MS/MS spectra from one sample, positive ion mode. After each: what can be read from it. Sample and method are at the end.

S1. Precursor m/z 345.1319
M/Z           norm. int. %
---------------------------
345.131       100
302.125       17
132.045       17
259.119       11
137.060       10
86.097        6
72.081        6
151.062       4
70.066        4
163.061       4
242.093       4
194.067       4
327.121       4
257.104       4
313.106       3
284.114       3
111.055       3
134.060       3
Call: Tentative composition C15H17N6O4+. Retention time: 7.8 min.
Peak assignments: m/z 70.066 C4H8N+ | m/z 72.081 C4H10N+ | m/z 86.097 C5H12N+ | m/z 111.055 C5H7N2O+ | m/z 132.045 C8H6NO+ | m/z 134.060 C8H8NO+ | m/z 137.060 C8H9O2+ | m/z 151.062 C6H7N4O+ | m/z 163.061 C7H7N4O+ | m/z 194.067 C7H8N5O2+ | m/z 242.093 C13H12N3O2+ | m/z 257.104 C13H13N4O2+ loss of C2H4N2O2 | m/z 259.119 C13H15N4O2+ loss of C2H2N2O2 | m/z 284.114 C14H14N5O2+ loss of CH3NO2 | m/z 302.125 C14H16N5O3+ loss of HNCO | m/z 313.106 C14H13N6O3+ loss of CH4O | m/z 327.121 C15H15N6O3+ loss of H2O | m/z 345.131 C15H17N6O4+ (precursor)

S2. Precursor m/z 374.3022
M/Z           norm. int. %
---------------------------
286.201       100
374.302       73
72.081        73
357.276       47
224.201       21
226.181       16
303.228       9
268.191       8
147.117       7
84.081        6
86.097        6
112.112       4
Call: Ion C19H40N3O4+, likely [M+H]+ of C19H39N3O4; structure open. Retention time: 7.6 min.
Peak assignments: m/z 72.081 C4H10N+ | m/z 84.081 C5H10N+ | m/z 86.097 C5H12N+ | m/z 112.112 C7H14N+ | m/z 147.117 C11H15+ | m/z 224.201 C14H26NO+ | m/z 226.181 C13H24NO2+ | m/z 286.201 C15H28NO4+ loss of C4H12N2 | m/z 303.228 C15H31N2O4+ loss of C4H9N | m/z 357.276 C19H37N2O4+ loss of NH3 | m/z 374.302 C19H40N3O4+ (precursor)

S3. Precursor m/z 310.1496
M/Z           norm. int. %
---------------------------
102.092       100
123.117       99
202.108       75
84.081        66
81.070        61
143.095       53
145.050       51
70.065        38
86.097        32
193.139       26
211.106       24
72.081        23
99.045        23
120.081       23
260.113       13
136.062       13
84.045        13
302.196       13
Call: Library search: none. Formula candidates: C12H24NO8+ (score 0.88, explains 84%). Under C12H24NO8+: peaks explained: 260.113 C11H18NO6+, 202.108 C9H16NO4+, 145.050 C6H9O4+, 123.117 C9H15+, 99.045 C5H7O2+, 81.070 C6H9+. Retention time: 7.7 min.

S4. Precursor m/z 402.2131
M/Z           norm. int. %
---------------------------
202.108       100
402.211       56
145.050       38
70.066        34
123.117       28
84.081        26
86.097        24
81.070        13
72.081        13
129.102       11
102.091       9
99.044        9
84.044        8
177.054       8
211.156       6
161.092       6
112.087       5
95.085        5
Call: Ion C19H32NO8+, likely [M+H]+ of C19H31NO8; structure open. Likely class: Carboxylic acids and derivatives. A better scan would help confirm this. Retention time: 7.7 min.
Peak assignments: m/z 70.066 C4H8N+ | m/z 72.081 C4H10N+ | m/z 81.070 C6H9+ | m/z 84.044 C4H6NO+ | m/z 84.081 C5H10N+ | m/z 86.097 C5H12N+ | m/z 95.085 C7H11+ | m/z 99.044 C5H7O2+ | m/z 102.091 C5H12NO+ | m/z 123.117 C9H15+ | m/z 145.050 C6H9O4+ | m/z 177.054 C10H9O3+ | m/z 202.108 C9H16NO4+ | m/z 402.211 C19H32NO8+ (precursor)
Possible structures for C19H31NO8 [M+H]+ (probability): CC1(C)CC(OC(=O)CCC(=O)O)CC(C)(C)N1CCOC(=O)CCC(=O)O (in silico), p=17% | not listed, p=83%

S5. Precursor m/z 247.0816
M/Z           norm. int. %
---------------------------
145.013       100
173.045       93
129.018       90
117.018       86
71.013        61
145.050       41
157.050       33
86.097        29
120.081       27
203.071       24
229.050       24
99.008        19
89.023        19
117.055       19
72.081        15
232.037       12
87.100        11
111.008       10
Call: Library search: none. No confident formula. Small ions: 120.081 C8H10N+, 117.055 C5H9O3+, 111.008 C5H3O3+, 99.008 C4H3O3+, 89.023 C3H5O3+, 72.081 C4H10N+, 71.013 C3H3O2+. Often a marker: 120.081 (phenylalanine immonium); isomers are possible. Retention time: 7.8 min.

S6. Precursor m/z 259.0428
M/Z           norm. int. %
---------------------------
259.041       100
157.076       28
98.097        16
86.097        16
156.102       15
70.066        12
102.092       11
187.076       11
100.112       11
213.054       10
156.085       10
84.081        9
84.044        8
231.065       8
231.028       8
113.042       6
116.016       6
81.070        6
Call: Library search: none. No confident formula. Small ions: 84.044 C4H6NO+. Often a marker: 84.044 (glutamate or glutamine fragment); isomers are possible. Retention time: 7.7 min.

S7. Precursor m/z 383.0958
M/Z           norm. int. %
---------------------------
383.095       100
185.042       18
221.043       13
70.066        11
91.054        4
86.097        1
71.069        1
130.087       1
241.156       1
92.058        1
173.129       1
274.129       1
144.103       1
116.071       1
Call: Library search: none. No confident formula. Mass differences fit C6H10O5 to 221.043. Small ions: 130.087 C6H12NO2+, 91.054 C7H7+, 86.097 C5H12N+, 70.066 C4H8N+. Often a marker: 91.054 (benzyl or tropylium), 70.066 (proline immonium); isomers are possible. Retention time: 7.8 min.

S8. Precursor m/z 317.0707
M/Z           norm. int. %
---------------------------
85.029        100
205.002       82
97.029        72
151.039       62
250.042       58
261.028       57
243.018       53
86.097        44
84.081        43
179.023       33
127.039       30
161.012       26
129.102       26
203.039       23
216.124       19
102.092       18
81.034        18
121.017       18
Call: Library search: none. No confident formula. Small ions: 127.039 C6H7O3+, 102.092 C5H12NO+, 97.029 C5H5O2+, 86.097 C5H12N+, 85.029 C4H5O2+, 84.081 C5H10N+, 81.034 C5H5O+. Often a marker: 86.097 (leucine or isoleucine immonium), 84.081 (lysine or pipecolate immonium); isomers are possible. Retention time: 7.6 min.

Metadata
Study organism: Solanum lycopersicum
Mass spectrometer: Q Exactive
Extract: methanol-water (1:1)
Material: soil
Method: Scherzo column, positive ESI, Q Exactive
Project: Tomato Endophyte Positive Mode
Accession: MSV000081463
